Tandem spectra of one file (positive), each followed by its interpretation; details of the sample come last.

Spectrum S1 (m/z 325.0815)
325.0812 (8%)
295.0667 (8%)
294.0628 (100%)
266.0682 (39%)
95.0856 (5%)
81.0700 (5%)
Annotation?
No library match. Candidate ion formulas, none certain: C17H13N2O5+ 0.56. If right, neutral C17H12N2O5, [M+H]+. Eluted at 3.2 min.

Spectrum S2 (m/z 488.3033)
453.2670 (8%) C25H41O5S+ (H2O + NH3 lost)
436.2596 (13%)
435.2563 (100%) C25H39O4S+ (2 H2O + NH3 lost)
418.2486 (11%)
417.2458 (73%) C25H37O3S+ (H9NO3 lost)
399.2351 (30%) C25H35O2S+ (H11NO4 lost)
356.2661 (5%)
355.2632 (36%) C24H35O2+ (CH11NO4S lost)
337.2521 (32%) C24H33O+ (CH13NO5S lost)
320.2458 (4%)
319.2417 (36%) C24H31+ (CH15NO6S lost)
293.1570 (6%)
229.1587 (6%) C16H21O+
227.1796 (4%) C17H23+
223.1482 (5%) C17H19+
213.1638 (9%) C16H21+
211.1482 (12%) C16H19+
185.1324 (5%) C14H17+
159.1171 (5%) C12H15+
121.1012 (6%) C9H13+
107.0855 (8%) C8H11+
81.0700 (10%) C6H9+
Identity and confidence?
Likely formula C25H42O6S ([M+NH4]+, ion C25H46NO6S+). Eluted at 3.2 min.
Candidates for C25H42O6S [M+NH4]+, with the chance of each: CC(CCC(=O)O)C1CCC2C3C(O)CC4CC(S(C)(=O)=O)CCC4(C)C3CC(O)C12C (in silico) 0.09; CC(CCC(=O)S(C)(=O)=O)C1CCC2C3C(O)CC4CC(O)CCC4(C)C3CC(O)C12C (in silico) 0.04; CC(CCC(=O)O)C1CCC2C3C(O)CC4CC(O)CC(S(C)(=O)=O)C4(C)C3CCC12C 0.03; something else 0.84

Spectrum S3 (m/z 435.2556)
435.2573 (46%) precursor
417.2457 (88%) C25H37O3S+ (H2O lost)
399.2353 (53%) C25H35O2S+ (2 H2O lost)
355.2631 (100%) C24H35O2+ (CH4O2S lost)
337.2520 (86%) C24H33O+ (CH6O3S lost)
319.2415 (70%) C24H31+ (CH8O4S lost)
293.1561 (17%) C17H25O2S+ (C8H14O2 lost)
213.1637 (50%) C16H21+
211.1479 (38%) C16H19+
185.1322 (17%) C14H17+
161.1324 (21%) C12H17+
159.1168 (23%) C12H15+
147.1166 (20%) C11H15+
145.1011 (19%) C11H13+
133.1011 (23%) C10H13+
121.1011 (19%) C9H13+
119.0855 (19%) C9H11+
107.0854 (40%) C8H11+
105.0698 (21%) C8H9+
95.0854 (16%) C7H11+
93.0698 (21%) C7H9+
81.0700 (50%) C6H9+
Which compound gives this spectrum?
Likely formula C25H42O6S ([M+H-2H2O]+, ion C25H39O4S+). Eluted at 3.2 min.
Candidates for C25H42O6S [M+H-2H2O]+, with the chance of each: CC(CCC(=O)O)C1CCC2C3C(O)CC4CC(S(C)(=O)=O)CCC4(C)C3CC(O)C12C (in silico) 0.12; something else 0.88

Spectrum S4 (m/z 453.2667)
435.2561 (34%) C25H39O4S+ (H2O lost)
418.2492 (12%)
417.2456 (100%) C25H37O3S+ (2 H2O lost)
399.2349 (44%) C25H35O2S+ (3 H2O lost)
355.2632 (16%) C24H35O2+ (CH6O3S lost)
337.2519 (47%) C24H33O+ (CH8O4S lost)
320.2448 (8%)
319.2415 (69%) C24H31+ (CH10O5S lost)
255.1739 (9%) C18H23O+ (C7H18O4S lost)
237.1636 (9%) C18H21+
229.1588 (11%) C16H21O+
227.1789 (10%) C17H23+
223.1483 (14%) C17H19+
213.1636 (15%) C16H21+
211.1480 (30%) C16H19+
159.1169 (11%) C12H15+
121.1011 (14%) C9H13+
119.0854 (9%) C9H11+
109.1011 (9%) C8H13+
107.0854 (15%) C8H11+
93.0699 (8%) C7H9+
81.0699 (13%) C6H9+
Identity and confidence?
Tentative composition C25H41O5S+. This ion alone may not settle the call. Eluted at 3.2 min.

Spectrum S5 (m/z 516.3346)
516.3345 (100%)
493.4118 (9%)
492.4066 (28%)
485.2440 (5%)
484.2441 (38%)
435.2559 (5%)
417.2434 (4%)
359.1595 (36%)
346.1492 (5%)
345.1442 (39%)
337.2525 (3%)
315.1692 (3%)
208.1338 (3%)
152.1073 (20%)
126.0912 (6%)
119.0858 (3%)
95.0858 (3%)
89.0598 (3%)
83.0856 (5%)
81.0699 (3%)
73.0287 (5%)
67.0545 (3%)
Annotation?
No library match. Formula: undetermined. Fragments with one fitting formula: 152.1073 C9H14NO+, 119.0858 C9H11+, 95.0858 C7H11+, 89.0598 C4H9O2+, 83.0856 C6H11+, 81.0699 C6H9+, 73.0287 C3H5O2+, 67.0545 C5H7+. Eluted at 3.2 min.

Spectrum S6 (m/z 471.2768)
435.2563 (63%) C25H39O4S+ (2 H2O lost)
418.2480 (15%)
417.2455 (100%) C25H37O3S+ (3 H2O lost)
399.2359 (49%) C25H35O2S+ (H8O4 lost)
355.2630 (62%) C24H35O2+ (CH8O4S lost)
337.2520 (56%) C24H33O+ (CH10O5S lost)
319.2416 (61%) C24H31+ (CH12O6S lost)
229.1592 (21%) C16H21O+
227.1792 (15%) C17H23+
213.1639 (36%) C16H21+
211.1484 (37%) C16H19+
159.1171 (17%) C12H15+
157.1012 (16%) C12H13+
133.1010 (22%) C10H13+
121.1010 (25%) C9H13+
119.0856 (16%) C9H11+
109.1010 (17%) C8H13+
107.0854 (20%) C8H11+
95.0854 (19%) C7H11+
93.0696 (18%) C7H9+
81.0699 (30%) C6H9+
73.0286 (17%) C3H5O2+
Best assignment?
Likely formula C25H42O6S ([M+H]+, ion C25H43O6S+). Eluted at 3.2 min.
Candidates for C25H42O6S [M+H]+, with the chance of each: CC(CCC(=O)O)C1CCC2C3C(O)CC4CC(S(C)(=O)=O)CCC4(C)C3CC(O)C12C (in silico) 0.12; CC(CCC(=O)O)C1CCC2C3C(O)CC4CC(O)CC(S(C)(=O)=O)C4(C)C3CCC12C 0.03; something else 0.85

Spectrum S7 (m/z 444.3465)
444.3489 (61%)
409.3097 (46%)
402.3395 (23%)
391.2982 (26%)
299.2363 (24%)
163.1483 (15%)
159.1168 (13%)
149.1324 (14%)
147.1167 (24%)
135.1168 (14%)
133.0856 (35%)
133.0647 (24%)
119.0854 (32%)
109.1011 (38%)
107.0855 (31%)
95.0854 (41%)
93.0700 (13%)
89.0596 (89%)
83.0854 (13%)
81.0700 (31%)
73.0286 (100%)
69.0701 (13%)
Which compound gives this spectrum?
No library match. Formula: undetermined. Precursor loses H2O + NH3 to 409.3097. Fragments with one fitting formula: 163.1483 C12H19+, 159.1168 C12H15+, 149.1324 C11H17+, 147.1167 C11H15+, 135.1168 C10H15+, 119.0854 C9H11+, 109.1011 C8H13+, 107.0855 C8H11+, 95.0854 C7H11+, 93.0700 C7H9+, 89.0596 C4H9O2+, 83.0854 C6H11+, 81.0700 C6H9+, 73.0286 C3H5O2+, 69.0701 C5H9+. Eluted at 3.3 min.

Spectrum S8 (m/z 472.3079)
455.2801 (21%) C25H43O5S+ (NH3 lost)
437.2733 (37%) C25H41O4S+ (H2O + NH3 lost)
420.2661 (11%)
419.2611 (100%) C25H39O3S+ (2 H2O + NH3 lost)
402.2538 (11%)
401.2501 (74%) C25H37O2S+ (H9NO3 lost)
373.2752 (13%)
356.2670 (12%)
355.2634 (95%) C24H35O2+ (CH11NO3S lost)
337.2527 (29%) C24H33O+ (CH13NO4S lost)
319.2416 (33%) C24H31+ (CH15NO5S lost)
213.1640 (13%) C16H21+
199.1480 (11%) C15H19+
161.1326 (13%) C12H17+
159.1169 (14%) C12H15+
145.1011 (14%) C11H13+
144.0443 (18%)
135.1167 (11%) C10H15+
107.0855 (12%) C8H11+
95.0854 (14%) C7H11+
89.0597 (17%)
81.0699 (16%) C6H9+
Which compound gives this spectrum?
Tentative composition C25H46NO5S+. This ion alone may not settle the call. Eluted at 3.3 min.

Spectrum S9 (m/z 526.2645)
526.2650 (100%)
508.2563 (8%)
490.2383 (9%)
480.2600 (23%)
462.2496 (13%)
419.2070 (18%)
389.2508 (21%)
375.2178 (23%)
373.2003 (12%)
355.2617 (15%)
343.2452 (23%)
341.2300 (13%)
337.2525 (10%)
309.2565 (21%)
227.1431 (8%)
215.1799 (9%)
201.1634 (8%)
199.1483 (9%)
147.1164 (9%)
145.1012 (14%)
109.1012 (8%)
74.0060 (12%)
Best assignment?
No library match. Candidate ion formulas, none certain: C27H44NO5S2+ 0.76. If C27H44NO5S2+: fragment formulas: 508.2563 C27H42NO4S2+, 480.2600 C26H42NO3S2+, 462.2496 C26H40NO2S2+, 419.2070 C24H35O2S2+, 389.2508 C24H37O2S+, 355.2617 C24H35O2+, 343.2452 C23H35S+, 337.2525 C24H33O+, 309.2565 C23H33+, 227.1431 C16H19O+, 215.1799 C16H23+, 201.1634 C15H21+, 199.1483 C15H19+, 147.1164 C11H15+, 145.1012 C11H13+, 109.1012 C8H13+, 74.0060 C2H4NS+. Precursor loses H2O to 508.2563, CH2O2 to 480.2600, CH2O2 + H2O to 462.2496. Eluted at 3.3 min.

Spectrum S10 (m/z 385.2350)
385.2354 (100%) precursor
171.1174 (2%) C13H15+
147.1165 (2%) C11H15+
145.1014 (2%) C11H13+
135.1162 (2%) C10H15+
133.0858 (2%)
128.1071 (2%)
128.0401 (14%)
127.0324 (6%)
123.0801 (3%) C8H11O+
121.1017 (2%) C9H13+
119.0856 (3%) C9H11+
109.1011 (2%) C8H13+
107.0853 (3%) C8H11+
105.0699 (3%) C8H9+
95.0854 (6%) C7H11+
93.0698 (6%) C7H9+
87.0441 (8%) C4H7O2+
83.0855 (2%) C6H11+
81.0699 (8%) C6H9+
67.0546 (5%) C5H7+
55.0548 (2%) C4H7+
Identity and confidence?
Tentative composition C22H34NaO4+. Eluted at 3.3 min.

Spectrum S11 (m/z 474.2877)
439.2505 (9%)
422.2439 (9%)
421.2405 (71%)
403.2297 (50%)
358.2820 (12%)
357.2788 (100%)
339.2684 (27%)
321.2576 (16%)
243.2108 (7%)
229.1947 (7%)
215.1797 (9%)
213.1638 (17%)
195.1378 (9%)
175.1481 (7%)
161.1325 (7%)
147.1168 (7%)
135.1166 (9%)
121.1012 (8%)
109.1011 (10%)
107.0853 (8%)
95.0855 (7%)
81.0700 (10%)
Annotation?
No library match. Formula: undetermined. Fragments with one fitting formula: 161.1325 C12H17+, 147.1168 C11H15+, 135.1166 C10H15+, 121.1012 C9H13+, 109.1011 C8H13+, 107.0853 C8H11+, 95.0855 C7H11+, 81.0700 C6H9+. Eluted at 3.3 min.

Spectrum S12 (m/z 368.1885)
368.1890 (100%) precursor
322.1831 (38%) C18H28NO2S+ (CH2O2 lost)
309.1709 (8%)
308.1671 (93%) C17H26NO2S+ (C2H4O2 lost)
262.1615 (22%) C16H24NS+ (C3H6O4 lost)
236.1464 (9%) C14H22NS+ (C5H8O4 lost)
198.0583 (15%) C9H12NO2S+ (C10H18O2 lost)
187.1481 (15%) C14H19+ (C5H11NO4S lost)
184.0427 (8%) C8H10NO2S+ (C11H20O2 lost)
158.0270 (77%) C6H8NO2S+
145.1010 (8%) C11H13+
132.0113 (21%) C4H6NO2S+
131.0856 (9%) C10H11+
121.1012 (10%) C9H13+
119.0856 (8%) C9H11+
112.0215 (14%) C5H6NS+
107.0855 (11%) C8H11+
95.0855 (11%) C7H11+
93.0699 (14%) C7H9+
81.0700 (13%) C6H9+
79.0543 (12%) C6H7+
67.0545 (18%) C5H7+
Best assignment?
Likely formula C19H29NO4S ([M+H]+, ion C19H30NO4S+). Eluted at 3.3 min.

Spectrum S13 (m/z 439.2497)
421.2400 (39%) C24H37O4S+ (H2O lost)
403.2294 (51%) C24H35O3S+ (2 H2O lost)
357.2786 (100%) C24H37O2+ (H2O3S lost)
339.2682 (24%) C24H35O+ (H4O4S lost)
321.2578 (24%)
268.1316 (16%) C14H20O5+•
215.1795 (15%) C16H23+
213.1637 (32%) C16H21+
195.1383 (15%) C12H19O2+
161.1321 (20%) C12H17+
159.1167 (17%) C12H15+
149.1326 (18%) C11H17+
135.1167 (23%) C10H15+
133.1010 (18%) C10H13+
121.1012 (20%) C9H13+
119.0856 (17%) C9H11+
109.1011 (20%) C8H13+
107.0854 (22%) C8H11+
105.0698 (16%) C8H9+
95.0855 (23%) C7H11+
93.0698 (17%) C7H9+
81.0699 (46%) C6H9+
What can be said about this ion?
Tentative composition C24H39O5S+. Class: Steroids and steroid derivatives. Eluted at 3.3 min.

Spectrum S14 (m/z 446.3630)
446.3646 (11%) precursor
411.3260 (14%) C28H43O2+ (H2O + NH3 lost)
405.3190 (8%)
404.3169 (13%) C25H42NO3+ (C3H6 lost)
381.2323 (6%)
355.2632 (8%)
337.2505 (5%)
309.2566 (6%)
257.2263 (7%) C19H29+ (C9H19NO3 lost)
255.2102 (7%) C19H27+ (C9H21NO3 lost)
155.1067 (16%) C9H15O2+
147.1167 (9%) C11H15+
137.0958 (7%) C9H13O+
133.0647 (100%) C9H9O+
121.1011 (5%) C9H13+
109.1011 (21%) C8H13+
107.0853 (8%) C8H11+
105.0698 (7%) C8H9+
99.0803 (10%) C6H11O+
95.0854 (10%) C7H11+
83.0855 (5%) C6H11+
81.0699 (8%) C6H9+
What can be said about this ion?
Likely formula C28H44O3 ([M+NH4]+, ion C28H48NO3+). Eluted at 3.4 min.
Candidates for C28H44O3 [M+NH4]+, with the chance of each: 1alpha,25-dihydroxyvitamin D2, C=C1C(=CC=C2CCCC3(C)C2CCC3C(C)C=CC(C)C(C)(C)O)CC(O)CC1O 0.19; 1alpha,24S-Dihydroxyvitamin D2, C=C1C(=CC=C2CCCC3(C)C2CCC3C(C)C=CC(C)(O)C(C)C)CC(O)CC1O 0.04; something else 0.77

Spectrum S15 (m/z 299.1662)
299.1669 (35%) precursor
281.1564 (21%) C16H25O2S+ (H2O lost)
155.0525 (39%) C8H11OS+ (C8H16O2 lost)
145.1010 (22%) C11H13+ (C5H14O3S lost)
137.0419 (75%) C8H9S+ (C8H18O3 lost)
133.1010 (36%) C10H13+ (C6H14O3S lost)
133.0861 (22%)
131.0853 (20%) C10H11+ (C6H16O3S lost)
119.0854 (38%) C9H11+ (C7H16O3S lost)
109.1010 (21%) C8H13+ (C8H14O3S lost)
107.0854 (23%) C8H11+ (C8H16O3S lost)
105.0698 (36%) C8H9+ (C8H18O3S lost)
97.0106 (100%) C5H5S+
95.0854 (54%) C7H11+
93.0698 (48%) C7H9+
91.0541 (28%) C7H7+
89.0597 (36%)
87.0440 (31%) C4H7O2+
81.0699 (36%) C6H9+
79.0543 (29%) C6H7+
69.0701 (29%) C5H9+
67.0545 (31%) C5H7+
What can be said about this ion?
Tentative composition C16H27O3S+. Eluted at 3.4 min.

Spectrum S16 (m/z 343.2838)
307.2623 (27%) C20H35O2+ (2 H2O lost)
289.2518 (13%) C20H33O+ (3 H2O lost)
271.2414 (9%) C20H31+ (H8O4 lost)
240.2320 (9%)
175.1479 (9%) C13H19+ (C7H20O4 lost)
161.1324 (11%) C12H17+ (C8H22O4 lost)
149.1324 (23%) C11H17+ (C9H22O4 lost)
147.1167 (9%) C11H15+ (C9H24O4 lost)
137.1324 (22%) C10H17+
135.1167 (17%) C10H15+
123.1167 (44%) C9H15+
121.1010 (20%) C9H13+
111.1167 (13%) C8H15+
109.1011 (56%) C8H13+
107.0854 (17%) C8H11+
97.1011 (21%) C7H13+
95.0854 (75%) C7H11+
93.0697 (12%) C7H9+
83.0855 (15%) C6H11+
81.0699 (100%) C6H9+
69.0701 (22%) C5H9+
67.0545 (13%) C5H7+
Annotation?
Likely formula C20H38O4 ([M+H]+, ion C20H39O4+). Eluted at 3.4 min.

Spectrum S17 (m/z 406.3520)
387.2484 (11%)
325.2733 (56%) C20H37O3+ (C2H11NO2 lost)
308.2664 (10%)
307.2624 (100%) C20H35O2+ (C2H13NO3 lost)
289.2520 (31%) C20H33O+ (C2H15NO4 lost)
271.2418 (14%)
262.1435 (12%)
161.1324 (11%) C12H17+
149.1326 (21%) C11H17+
137.1324 (18%) C10H17+
135.1166 (13%) C10H15+
123.1167 (31%) C9H15+
121.1011 (13%) C9H13+
111.1167 (12%) C8H15+
109.1011 (34%) C8H13+
107.0854 (9%) C8H11+
97.1012 (12%) C7H13+
95.0855 (48%) C7H11+
93.0698 (9%) C7H9+
83.0856 (10%) C6H11+
81.0700 (56%) C6H9+
69.0702 (10%) C5H9+
Annotation?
Likely formula C22H44O5 ([M+NH4]+, ion C22H48NO5+). Eluted at 3.4 min.

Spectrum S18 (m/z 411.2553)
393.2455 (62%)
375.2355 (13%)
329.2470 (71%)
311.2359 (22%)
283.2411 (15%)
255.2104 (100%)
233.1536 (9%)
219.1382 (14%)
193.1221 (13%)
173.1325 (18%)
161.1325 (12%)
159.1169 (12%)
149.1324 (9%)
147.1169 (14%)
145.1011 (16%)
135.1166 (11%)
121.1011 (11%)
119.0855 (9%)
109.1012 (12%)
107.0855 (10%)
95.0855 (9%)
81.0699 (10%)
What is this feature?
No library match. Candidate ion formulas, none certain: C23H39O4S+ 0.62. If C23H39O4S+: main product ions: 393.2455 C23H37O3S+, 375.2355 C23H35O2S+, 329.2470 C22H33O2+, 311.2359 C22H31O+, 283.2411 C21H31+, 255.2104 C19H27+, 233.1536 C15H21O2+, 219.1382 C14H19O2+, 193.1221 C12H17O2+, 173.1325 C13H17+, 161.1325 C12H17+, 159.1169 C12H15+, 149.1324 C11H17+, 147.1169 C11H15+, 145.1011 C11H13+, 135.1166 C10H15+, 121.1011 C9H13+, 119.0855 C9H11+, 109.1012 C8H13+, 107.0855 C8H11+, 95.0855 C7H11+, 81.0699 C6H9+. Precursor loses H2O to 393.2455, 2 H2O to 375.2355. Eluted at 3.4 min.

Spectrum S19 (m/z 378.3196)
318.2066 (41%)
307.2630 (54%) C20H35O2+ (H9NO3 lost)
220.1333 (48%)
149.1328 (26%) C11H17+
135.1170 (27%) C10H15+
133.1014 (29%) C10H13+
131.0861 (26%) C10H11+
123.1168 (29%) C9H15+
121.1011 (34%) C9H13+
120.0810 (100%)
119.0857 (28%) C9H11+
109.1009 (53%) C8H13+
107.0856 (42%) C8H11+
95.0854 (74%) C7H11+
93.0700 (43%) C7H9+
91.0544 (27%) C7H7+
83.0856 (32%) C6H11+
81.0700 (97%) C6H9+
79.0546 (28%) C6H7+
69.0702 (30%) C5H9+
67.0546 (29%) C5H7+
60.0811 (46%)
Best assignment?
Tentative composition C20H44NO5+. Eluted at 3.4 min.

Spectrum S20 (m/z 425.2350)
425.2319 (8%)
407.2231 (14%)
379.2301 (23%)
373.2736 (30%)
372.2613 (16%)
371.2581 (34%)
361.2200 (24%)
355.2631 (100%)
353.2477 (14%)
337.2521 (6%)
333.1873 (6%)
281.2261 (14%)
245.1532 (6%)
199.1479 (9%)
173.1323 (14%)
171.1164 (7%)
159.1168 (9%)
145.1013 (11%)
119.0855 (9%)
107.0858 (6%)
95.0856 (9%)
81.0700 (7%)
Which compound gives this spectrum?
Tentative composition C23H37O5S+. Much of the strong signal is not assigned to this ion. Eluted at 3.4 min.

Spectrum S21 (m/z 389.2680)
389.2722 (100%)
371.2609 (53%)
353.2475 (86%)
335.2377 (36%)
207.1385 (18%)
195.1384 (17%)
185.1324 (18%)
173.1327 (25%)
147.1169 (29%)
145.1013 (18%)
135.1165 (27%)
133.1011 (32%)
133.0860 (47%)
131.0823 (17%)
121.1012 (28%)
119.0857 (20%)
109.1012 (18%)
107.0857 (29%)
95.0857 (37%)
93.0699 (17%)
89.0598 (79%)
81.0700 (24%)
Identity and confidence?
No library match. Formula: undetermined. Precursor loses 2 H2O to 353.2475, 3 H2O to 335.2377. Fragments with one fitting formula: 173.1327 C13H17+, 147.1169 C11H15+, 145.1013 C11H13+, 135.1165 C10H15+, 133.1011 C10H13+, 121.1012 C9H13+, 119.0857 C9H11+, 109.1012 C8H13+, 107.0857 C8H11+, 95.0857 C7H11+, 93.0699 C7H9+, 89.0598 C4H9O2+, 81.0700 C6H9+. Eluted at 3.4 min.

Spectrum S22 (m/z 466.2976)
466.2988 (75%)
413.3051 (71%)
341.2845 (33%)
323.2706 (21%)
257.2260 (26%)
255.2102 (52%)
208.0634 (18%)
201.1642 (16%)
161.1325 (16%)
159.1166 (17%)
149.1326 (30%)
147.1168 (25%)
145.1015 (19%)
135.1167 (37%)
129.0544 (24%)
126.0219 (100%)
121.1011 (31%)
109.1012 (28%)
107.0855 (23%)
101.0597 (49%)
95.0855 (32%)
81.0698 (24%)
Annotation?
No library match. Formula: undetermined. Fragments with one fitting formula: 161.1325 C12H17+, 159.1166 C12H15+, 149.1326 C11H17+, 147.1168 C11H15+, 145.1015 C11H13+, 135.1167 C10H15+, 121.1011 C9H13+, 109.1012 C8H13+, 107.0855 C8H11+, 95.0855 C7H11+, 81.0698 C6H9+. Eluted at 3.4 min.

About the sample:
Source given for the study: environmental samples
Acquired on: Q Exactive
Preparation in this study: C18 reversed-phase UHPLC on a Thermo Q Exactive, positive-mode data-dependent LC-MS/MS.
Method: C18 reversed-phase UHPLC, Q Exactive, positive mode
Data set: EMP 500 Metabolomics
Keywords: EMP500, Earth Microbiome Project, Metabolomics
